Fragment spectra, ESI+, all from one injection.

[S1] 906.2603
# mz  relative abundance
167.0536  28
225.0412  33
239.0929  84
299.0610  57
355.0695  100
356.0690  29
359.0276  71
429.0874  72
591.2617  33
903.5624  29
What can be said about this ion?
Reads as siloxane background ion. Estimated probability 0.95. It comes off at 10.4 min.

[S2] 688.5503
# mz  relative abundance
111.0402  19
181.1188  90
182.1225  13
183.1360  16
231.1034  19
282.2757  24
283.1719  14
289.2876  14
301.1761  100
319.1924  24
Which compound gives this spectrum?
No confident match or formula. It comes off at 9.3 min.

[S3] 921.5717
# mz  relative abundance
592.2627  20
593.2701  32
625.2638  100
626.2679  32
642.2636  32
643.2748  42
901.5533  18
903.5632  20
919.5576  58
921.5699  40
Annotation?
Ion formula probably C55H77N4O8+. Another ion of the same compound would help confirm this. Estimated probability 0.68. It comes off at 9.4 min.
Peaks:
- 592.2627 = C32H38N3O8+
- 593.2701 = C32H39N3O8+•
- 625.2638 = C35H37N4O7+
- 643.2748 = C35H39N4O8+
- 903.5632 = C55H75N4O7+ (H2O lost)
- 921.5699 = C55H77N4O8+ precursor

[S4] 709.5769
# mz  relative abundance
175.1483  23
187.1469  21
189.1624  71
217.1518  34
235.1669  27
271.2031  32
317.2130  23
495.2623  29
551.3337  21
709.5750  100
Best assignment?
Ion formula probably C46H77O5+. A better scan would help confirm this. It comes off at 10.5 min.

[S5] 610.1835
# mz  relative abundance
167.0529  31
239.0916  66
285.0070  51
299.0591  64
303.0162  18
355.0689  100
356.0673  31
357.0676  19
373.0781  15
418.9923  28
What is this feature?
Reads as siloxane background ion. A better scan would help confirm this. Estimated probability 0.93. It comes off at 10.1 min.

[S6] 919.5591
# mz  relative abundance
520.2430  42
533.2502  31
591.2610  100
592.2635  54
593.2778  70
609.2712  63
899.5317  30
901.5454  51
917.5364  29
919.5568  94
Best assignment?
Likely formula C55H74N4O8 ([M+H]+, ion C55H75N4O8+). Estimated probability 0.73. It comes off at 9.1 min.
Peaks:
- 520.2430 = C29H34N3O6+
- 533.2502 = C32H37O7+
- 591.2610 = C35H35N4O5+
- 592.2635 = C32H38N3O8+
- 593.2778 = C35H37N4O5+
- 609.2712 = C35H37N4O6+
- 901.5454 = C55H73N4O7+ (H2O lost)
- 919.5568 = C55H75N4O8+ precursor

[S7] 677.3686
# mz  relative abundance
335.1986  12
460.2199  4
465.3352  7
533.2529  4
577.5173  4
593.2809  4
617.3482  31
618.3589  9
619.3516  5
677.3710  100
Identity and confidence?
Ion formula probably C41H49N4O5+. Estimated probability 0.51. It comes off at 9.0 min.
Peaks:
- 533.2529 = C33H33N4O3+
- 617.3482 = C39H45N4O3+ (C2H4O2 lost)
- 677.3710 = C41H49N4O5+ precursor

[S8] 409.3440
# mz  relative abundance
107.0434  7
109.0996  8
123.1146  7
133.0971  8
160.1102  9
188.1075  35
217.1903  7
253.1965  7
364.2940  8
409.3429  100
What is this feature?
Small ions: 133.0971 C5H13N2O2+. Formula candidates: C24H45N2O3+ 0.12. It comes off at 9.1 min.

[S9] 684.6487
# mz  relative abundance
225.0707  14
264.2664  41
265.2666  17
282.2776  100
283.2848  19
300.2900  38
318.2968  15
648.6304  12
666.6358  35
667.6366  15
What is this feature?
Likely the lipid Cer 42:0;O4 (C42H85NO5, [M+H]+). A better scan would help confirm this. Estimated probability 0.70. It comes off at 9.3 min.
Peaks:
- 282.2776 = C18H36NO+
- 300.2900 = C18H38NO2+
- 648.6304 = C42H82NO3+ (2 H2O lost)
- 666.6358 = C42H84NO4+ (H2O lost)

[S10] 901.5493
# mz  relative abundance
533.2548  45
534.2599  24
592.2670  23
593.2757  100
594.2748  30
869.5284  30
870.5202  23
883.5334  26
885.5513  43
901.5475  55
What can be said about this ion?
Ion formula probably C55H73N4O7+. A better scan would help confirm this. Estimated probability 0.82. It comes off at 9.7 min.
Peaks:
- 534.2599 = C30H36N3O6+
- 592.2670 = C37H38NO6+
- 593.2757 = C35H37N4O5+
- 883.5334 = C55H71N4O6+ (H2O lost)
- 901.5475 = C55H73N4O7+ precursor

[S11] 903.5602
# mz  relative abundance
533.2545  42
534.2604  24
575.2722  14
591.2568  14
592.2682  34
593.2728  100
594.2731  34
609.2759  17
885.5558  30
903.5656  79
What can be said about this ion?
Ion formula probably C55H75N4O7+. Estimated probability 0.63. It comes off at 9.4 min.
Peaks:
- 534.2604 = C30H36N3O6+
- 575.2722 = C33H39N2O7+
- 591.2568 = C35H35N4O5+
- 592.2682 = C37H38NO6+
- 593.2728 = C35H37N4O5+
- 594.2731 = C36H38N2O6+•
- 885.5558 = C55H73N4O6+ (H2O lost)
- 903.5656 = C55H75N4O7+ precursor

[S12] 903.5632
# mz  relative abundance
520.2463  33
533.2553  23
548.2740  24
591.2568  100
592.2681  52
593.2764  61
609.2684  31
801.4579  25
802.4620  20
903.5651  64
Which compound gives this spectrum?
Likely formula C55H74N4O7 ([M+H]+, ion C55H75N4O7+). Estimated probability 0.82. It comes off at 10.0 min.
Peaks:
- 548.2740 = C31H38N3O6+
- 591.2568 = C35H35N4O5+
- 592.2681 = C37H38NO6+
- 593.2764 = C35H37N4O5+
- 609.2684 = C35H37N4O6+
- 801.4579 = C49H61N4O6+
- 802.4620 = C49H62N4O6+•
- 903.5651 = C55H75N4O7+ precursor

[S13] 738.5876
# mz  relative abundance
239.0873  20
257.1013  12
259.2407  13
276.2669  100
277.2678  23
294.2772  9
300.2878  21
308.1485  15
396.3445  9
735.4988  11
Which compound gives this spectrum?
Likely the lipid HexCer 37:3;O2 (C43H79NO8, [M+H]+). A better scan would help confirm this. Estimated probability 0.70. It comes off at 9.3 min.
Peaks:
- 257.1013 = C12H17O6+
- 259.2407 = C19H31+
- 276.2669 = C19H34N+
- 308.1485 = C16H22NO5+

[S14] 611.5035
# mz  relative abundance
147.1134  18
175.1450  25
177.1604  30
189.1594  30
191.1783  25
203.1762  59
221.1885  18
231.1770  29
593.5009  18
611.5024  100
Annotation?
Ion formula probably C40H67O4+. A better scan would help confirm this. Much of the strong signal is not assigned to this ion. It comes off at 9.2 min.

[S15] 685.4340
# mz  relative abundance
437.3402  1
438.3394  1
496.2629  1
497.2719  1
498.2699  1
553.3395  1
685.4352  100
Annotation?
Ion formula probably C42H63NaO4P+. Another ion of the same compound would help confirm this. It comes off at 10.3 min.

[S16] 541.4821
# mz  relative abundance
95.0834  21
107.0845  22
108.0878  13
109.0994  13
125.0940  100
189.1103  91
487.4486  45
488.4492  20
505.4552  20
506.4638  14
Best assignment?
Ion formula probably C33H65O5+. Much of the strong signal is not assigned to this ion. It comes off at 9.1 min.

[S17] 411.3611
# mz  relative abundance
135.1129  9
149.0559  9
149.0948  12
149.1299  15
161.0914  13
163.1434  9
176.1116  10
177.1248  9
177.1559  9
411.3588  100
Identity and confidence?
Small ions: 163.1434 C7H19N2O2+, 161.0914 C6H13N2O3+, 135.1129 C5H15N2O2+. It comes off at 9.6 min.

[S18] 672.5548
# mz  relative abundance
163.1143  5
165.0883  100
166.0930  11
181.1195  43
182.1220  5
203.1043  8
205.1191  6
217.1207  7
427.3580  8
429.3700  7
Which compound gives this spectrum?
Ion formula probably C42H74NO5+. A better scan would help confirm this. Much of the strong signal is not assigned to this ion. It comes off at 9.6 min.

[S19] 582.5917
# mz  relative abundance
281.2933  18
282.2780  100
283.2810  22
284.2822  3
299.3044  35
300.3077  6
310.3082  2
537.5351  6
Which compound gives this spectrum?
[M+NH4]+ of C36H72N2O2; probably N-[2-(hexadecanoylamino)ethyl]octadecanamide, CCCCCCCCCCCCCCCCCC(=O)NCCNC(=O)CCCCCCCCCCCCCCC or a near isomer. Estimated probability 0.71. It comes off at 10.4 min.
Candidates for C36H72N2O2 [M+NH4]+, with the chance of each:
- N-[2-(hexadecanoylamino)ethyl]octadecanamide, CCCCCCCCCCCCCCCCCC(=O)NCCNC(=O)CCCCCCCCCCCCCCC: 71%
- none of these: 29%
Peaks:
- 282.2780 = C18H36NO+
- 299.3044 = C18H39N2O+
- 537.5351 = C34H69N2O2+ (C2H7N lost)

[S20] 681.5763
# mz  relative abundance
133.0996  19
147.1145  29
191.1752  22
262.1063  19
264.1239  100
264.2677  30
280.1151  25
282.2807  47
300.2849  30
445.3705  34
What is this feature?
Ion formula probably C40H77N2O6+. It comes off at 9.5 min.

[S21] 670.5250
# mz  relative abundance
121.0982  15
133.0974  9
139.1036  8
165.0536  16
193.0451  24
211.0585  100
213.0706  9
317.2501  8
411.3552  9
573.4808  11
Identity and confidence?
Ion formula probably C38H72NO8+. A better scan would help confirm this. It comes off at 9.4 min.

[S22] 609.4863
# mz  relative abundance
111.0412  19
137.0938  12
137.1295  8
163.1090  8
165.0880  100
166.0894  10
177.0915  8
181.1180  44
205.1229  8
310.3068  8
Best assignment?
Ion formula probably C40H65O4+. A better scan would help confirm this. Much of the strong signal is not assigned to this ion. It comes off at 9.6 min.

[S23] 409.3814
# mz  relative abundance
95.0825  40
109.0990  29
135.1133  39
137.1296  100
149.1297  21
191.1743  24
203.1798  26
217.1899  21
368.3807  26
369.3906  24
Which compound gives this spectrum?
Ion formula probably C30H49+. A better scan would help confirm this. Much of the strong signal is not assigned to this ion. It comes off at 9.4 min.

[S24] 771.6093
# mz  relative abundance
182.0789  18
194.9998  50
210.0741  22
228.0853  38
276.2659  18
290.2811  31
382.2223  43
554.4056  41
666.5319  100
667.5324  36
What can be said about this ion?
No annotation. It comes off at 9.5 min.

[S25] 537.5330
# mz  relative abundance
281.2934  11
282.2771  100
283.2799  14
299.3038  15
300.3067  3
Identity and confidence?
Ion formula probably C34H69N2O2+. A better scan would help confirm this. It comes off at 10.4 min.

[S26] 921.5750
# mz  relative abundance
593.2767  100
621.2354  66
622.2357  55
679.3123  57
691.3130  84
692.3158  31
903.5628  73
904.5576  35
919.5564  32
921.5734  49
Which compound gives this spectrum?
Ion formula probably C55H77N4O8+. Estimated probability 0.57. It comes off at 10.2 min.
Peaks:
- 593.2767 = C35H37N4O5+
- 621.2354 = C37H35NO8+•
- 679.3123 = C39H43N4O7+
- 691.3130 = C42H45NO8+•
- 903.5628 = C55H75N4O7+ (H2O lost)
- 921.5734 = C55H77N4O8+ precursor

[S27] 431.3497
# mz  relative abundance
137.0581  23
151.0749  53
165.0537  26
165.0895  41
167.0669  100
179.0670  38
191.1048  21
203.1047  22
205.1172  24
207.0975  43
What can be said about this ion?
Ion formula probably C28H47O3+. A better scan would help confirm this. Much of the strong signal is not assigned to this ion. It comes off at 9.2 min.

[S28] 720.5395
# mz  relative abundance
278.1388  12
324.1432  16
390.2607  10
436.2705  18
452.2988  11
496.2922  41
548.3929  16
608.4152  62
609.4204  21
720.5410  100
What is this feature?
Unassigned. It comes off at 9.8 min.

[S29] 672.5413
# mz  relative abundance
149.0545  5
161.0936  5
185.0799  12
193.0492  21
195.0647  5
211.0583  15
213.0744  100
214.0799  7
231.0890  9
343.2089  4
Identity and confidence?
Ion formula probably C38H74NO8+. A better scan would help confirm this. It comes off at 9.3 min.

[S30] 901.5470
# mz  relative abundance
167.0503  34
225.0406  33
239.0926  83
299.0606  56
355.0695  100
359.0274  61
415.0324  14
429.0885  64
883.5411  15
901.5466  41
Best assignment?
Reads as siloxane background ion. Estimated probability 0.95. It comes off at 10.6 min.

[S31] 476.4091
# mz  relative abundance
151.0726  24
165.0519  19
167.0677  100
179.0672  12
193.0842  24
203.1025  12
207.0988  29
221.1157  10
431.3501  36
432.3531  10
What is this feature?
Ion formula probably C30H54NO3+. A better scan would help confirm this. Much of the strong signal is not assigned to this ion. It comes off at 9.2 min.

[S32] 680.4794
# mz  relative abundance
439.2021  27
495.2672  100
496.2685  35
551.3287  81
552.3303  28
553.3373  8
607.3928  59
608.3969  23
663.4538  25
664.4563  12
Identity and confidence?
[M+NH4]+ of C42H63O4P, probably Tris(2,4-di-tert-butylphenyl)phosphate, CC(C)(C)c1ccc(OP(=O)(Oc2ccc(C(C)(C)C)cc2C(C)(C)C)Oc2ccc(C(C)(C)C)cc2C(C)(C)C)c(C(C)(C)C)c1. Estimated probability 0.80. It comes off at 10.3 min.
Candidates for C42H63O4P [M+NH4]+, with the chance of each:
- Tris(2,4-di-tert-butylphenyl)phosphate, CC(C)(C)c1ccc(OP(=O)(Oc2ccc(C(C)(C)C)cc2C(C)(C)C)Oc2ccc(C(C)(C)C)cc2C(C)(C)C)c(C(C)(C)C)c1: 80%
- none of these: 20%
Peaks:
- 439.2021 = C26H32O4P+
- 495.2672 = C30H40O4P+
- 551.3287 = C34H48O4P+
- 607.3928 = C38H56O4P+ (C4H11N lost)
- 663.4538 = C42H64O4P+ (NH3 lost)

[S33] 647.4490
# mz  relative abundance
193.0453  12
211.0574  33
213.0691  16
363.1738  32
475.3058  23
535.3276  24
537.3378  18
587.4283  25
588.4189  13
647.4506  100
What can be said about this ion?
Composition C36H64NaO8+; not identified further. A better scan would help confirm this. It comes off at 9.4 min.

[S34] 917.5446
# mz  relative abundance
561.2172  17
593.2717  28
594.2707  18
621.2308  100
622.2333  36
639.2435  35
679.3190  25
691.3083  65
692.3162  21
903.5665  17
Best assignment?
Likely formula C55H72N4O8 ([M+H]+, ion C55H73N4O8+). A better scan would help confirm this. Estimated probability 0.73. It comes off at 10.2 min.
Peaks:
- 593.2717 = C32H39N3O8+•
- 621.2308 = C35H33N4O7+
- 639.2435 = C35H35N4O8+

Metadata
Sample origin: Atta texana
Acquired on: maXis
This injection: extract: dichloromethane-methanol (2:1); setting: fungus garden layer B; method: C18 reversed phase LC, maXis Q-TOF, ESI positive; material: fungus garden
Project: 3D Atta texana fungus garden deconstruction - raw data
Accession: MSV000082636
